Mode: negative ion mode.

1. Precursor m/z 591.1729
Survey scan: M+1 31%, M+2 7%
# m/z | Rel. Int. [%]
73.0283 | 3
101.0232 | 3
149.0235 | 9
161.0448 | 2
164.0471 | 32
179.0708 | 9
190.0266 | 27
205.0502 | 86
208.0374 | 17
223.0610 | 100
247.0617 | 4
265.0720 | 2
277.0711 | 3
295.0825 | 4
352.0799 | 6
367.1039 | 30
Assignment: The ion is C28H31O14-. Eluted at 86 s. Collision energy 30.

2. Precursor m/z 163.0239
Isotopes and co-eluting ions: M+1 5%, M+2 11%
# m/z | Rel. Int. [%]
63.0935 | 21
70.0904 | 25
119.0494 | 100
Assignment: Ion formula probably C5H7O6-. Another ion of the same compound would help confirm this. Eluted at 82 s. Collision energy 30.

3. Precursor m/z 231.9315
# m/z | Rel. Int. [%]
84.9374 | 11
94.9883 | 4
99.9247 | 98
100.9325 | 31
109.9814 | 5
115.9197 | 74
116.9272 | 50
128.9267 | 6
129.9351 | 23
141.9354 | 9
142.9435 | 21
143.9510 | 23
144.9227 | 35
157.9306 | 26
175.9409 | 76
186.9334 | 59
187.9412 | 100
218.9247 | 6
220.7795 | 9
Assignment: Reads as inorganic or metal-containing ion. (p = 0.80). Eluted at 86 s. Collision energy 30.

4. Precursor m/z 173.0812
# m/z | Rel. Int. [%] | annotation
57.0332 | 4 | C3H5O- (C5H8O3 lost)
59.0126 | 11 | C2H3O2- (C6H10O2 lost)
71.0126 | 32 | C3H3O2- (C5H10O2 lost)
83.0127 | 3 | 
83.0489 | 6 | C5H7O- (C3H6O3 lost)
99.0076 | 16 | C4H3O3- (C4H10O lost)
111.0804 | 100 | C7H11O- (CH2O3 lost)
112.9869 | 28 | 
117.0183 | 11 | C4H5O4- (C4H8 lost)
124.9869 | 7 | 
129.0914 | 7 | C7H13O2- (CO2 lost)
142.9977 | 43 | 
173.0812 | 62 | C8H13O4- (precursor)
Assignment: C8H13O4-; most likely C8H14O4 as [M-H]-. No structure assigned. (p = 0.88) The spectrum may be mixed. Eluted at 90 s. Collision energy 30.
Structure candidates for C8H14O4 [M-H]-, most likely first: Suberic acid, O=C(O)CCCCCCC(=O)O: 0.22; 2,4-dimethyladipic acid, CC(CC(=O)O)CC(C)C(=O)O: 0.07; something else: 0.71

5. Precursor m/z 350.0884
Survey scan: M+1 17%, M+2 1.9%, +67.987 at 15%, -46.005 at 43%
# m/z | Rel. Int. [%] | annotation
71.0125 | 3 | 
113.9946 | 10 | C4H2O4-•
115.0026 | 100 | C4H3O4-
116.0495 | 99 | C8H6N-
151.9672 | 2 | 
157.0137 | 5 | C6H5O5- (C10H11NO3 lost)
158.0605 | 2 | 
175.0242 | 33 | C6H7O6- (C10H9NO2 lost)
186.0553 | 9 | C11H8NO2- (C5H8O6 lost)
188.0712 | 5 | C11H10NO2- (C5H6O6 lost)
200.0719 | 3 | 
216.0659 | 4 | 
242.0816 | 4 | 
244.0616 | 78 | 
Assignment: Ion formula probably C16H16NO8-. (p = 0.82). Eluted at 83 s. Collision energy 30.

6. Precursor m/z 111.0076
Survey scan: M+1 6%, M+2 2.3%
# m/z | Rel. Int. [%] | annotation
53.0150 | 11 | 
55.0177 | 19 | C3H3O- (C2O2 lost)
83.0127 | 57 | C4H3O2- (CO lost)
99.0043 | 9 | 
111.0077 | 100 | C5H3O3- (precursor)
Assignment: C5H3O3-; most likely C5H4O3 as [M-H]-. No structure assigned. (p = 0.88). Eluted at 87 s. Collision energy 30.
Structure candidates for C5H4O3 [M-H]-, most likely first: 3-hydroxy-2H-pyran-2-one, O=c1occcc1O: 0.07; 3-Hydroxy-4H-pyran-4-one, O=c1ccocc1O: 0.04; something else: 0.89

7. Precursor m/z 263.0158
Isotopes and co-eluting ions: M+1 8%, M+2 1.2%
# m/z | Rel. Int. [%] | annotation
61.9870 | 100 | 
72.9918 | 24 | C2HO3- (C5H6N2O6 lost)
99.0076 | 11 | C4H3O3- (C3H4N2O6 lost)
115.0023 | 3 | 
117.0183 | 23 | C4H5O4- (C3H2N2O5 lost)
173.0084 | 17 | C6H5O6- (CH2N2O3 lost)
199.0902 | 5 | 
200.0194 | 3 | 
Assignment: Ion formula probably C7H7N2O9-. (p = 0.70). Eluted at 82 s. Collision energy 30.

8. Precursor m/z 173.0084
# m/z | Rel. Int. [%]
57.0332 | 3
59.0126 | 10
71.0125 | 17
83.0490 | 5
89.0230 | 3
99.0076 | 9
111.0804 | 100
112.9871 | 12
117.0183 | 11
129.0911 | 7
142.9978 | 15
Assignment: The ion is C6H5O6-. The spectrum may be mixed. Eluted at 91 s. Collision energy 30.

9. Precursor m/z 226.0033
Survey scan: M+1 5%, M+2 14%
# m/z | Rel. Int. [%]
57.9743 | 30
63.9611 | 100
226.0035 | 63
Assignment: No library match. Candidate ion formulas, none certain: C5H8NO7S- 0.27. Eluted at 82 s. Collision energy 30.

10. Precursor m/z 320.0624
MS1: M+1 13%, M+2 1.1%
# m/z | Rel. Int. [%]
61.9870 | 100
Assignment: Ion formula probably C11H14NO10-. This scan alone may not settle the call. (p = 0.73). Eluted at 84 s. Collision energy 30.

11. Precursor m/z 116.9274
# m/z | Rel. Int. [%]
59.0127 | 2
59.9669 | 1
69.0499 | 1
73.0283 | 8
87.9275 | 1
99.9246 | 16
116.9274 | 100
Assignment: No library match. No formula scored well. The spectrum may be mixed. Eluted at 88 s. Collision energy 30.

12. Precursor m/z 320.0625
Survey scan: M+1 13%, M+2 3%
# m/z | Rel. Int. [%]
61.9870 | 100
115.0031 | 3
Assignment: Ion formula probably C11H14NO10-. This scan alone may not settle the call. (p = 0.73). Eluted at 88 s. Collision energy 30.

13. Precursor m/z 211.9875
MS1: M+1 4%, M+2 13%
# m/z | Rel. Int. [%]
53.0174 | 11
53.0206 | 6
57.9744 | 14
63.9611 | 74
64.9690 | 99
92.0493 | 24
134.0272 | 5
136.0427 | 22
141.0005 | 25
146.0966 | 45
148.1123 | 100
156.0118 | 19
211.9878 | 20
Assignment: Ion formula probably C5H8NO4S2-. What was isolated is the M+2 isotope of that ion. Eluted at 84 s. Collision energy 30.

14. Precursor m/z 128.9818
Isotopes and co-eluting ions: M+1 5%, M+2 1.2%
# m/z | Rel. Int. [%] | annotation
56.9971 | 5 | C2HO2- (C2O3 lost)
72.9918 | 53 | C2HO3- (C2O2 lost)
85.0283 | 3 | 
86.0462 | 2 | 
100.9869 | 100 | C3HO4- (CO lost)
128.9819 | 18 | C4HO5- (precursor)
Assignment: C4HO5-; most likely C4H2O5 as [M-H]-. No structure assigned. (p = 0.76). Eluted at 84 s. Collision energy 30.

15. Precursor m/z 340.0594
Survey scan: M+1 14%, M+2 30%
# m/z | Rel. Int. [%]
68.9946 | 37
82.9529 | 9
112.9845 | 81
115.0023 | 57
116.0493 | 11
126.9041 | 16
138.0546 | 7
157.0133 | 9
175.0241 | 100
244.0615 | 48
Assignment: The ion is C15H15ClNO6-. This scan alone may not settle the call. Eluted at 83 s. Collision energy 30.

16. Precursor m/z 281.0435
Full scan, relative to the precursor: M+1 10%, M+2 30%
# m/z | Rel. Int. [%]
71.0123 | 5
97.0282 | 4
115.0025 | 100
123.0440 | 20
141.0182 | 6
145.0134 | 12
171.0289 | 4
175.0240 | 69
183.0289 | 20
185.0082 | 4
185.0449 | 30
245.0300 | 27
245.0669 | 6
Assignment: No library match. Candidate ion formulas, none certain: C9H14O8P- 0.63; C10H14ClO7- 0.27. If right, neutral C9H15O8P, [M-H]-. If C9H14O8P-: fragment formulas: 185.0449 C8H9O5-, 183.0289 C8H7O5-, 171.0289 C7H7O5-, 145.0134 C5H5O5-, 141.0182 C6H5O4-, 123.0440 C7H7O2-, 115.0025 C4H3O4-, 71.0123 C3H3O2-. Eluted at 85 s. Collision energy 30.

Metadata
Species: Arabidopsis thaliana
MS platform: Thermo Q Exactive HF hybrid Orbitrap
Material: plant tissue
Method: HILIC amide, negative mode
Dataset: Arabidopsis Nit1 knockout metabolomics
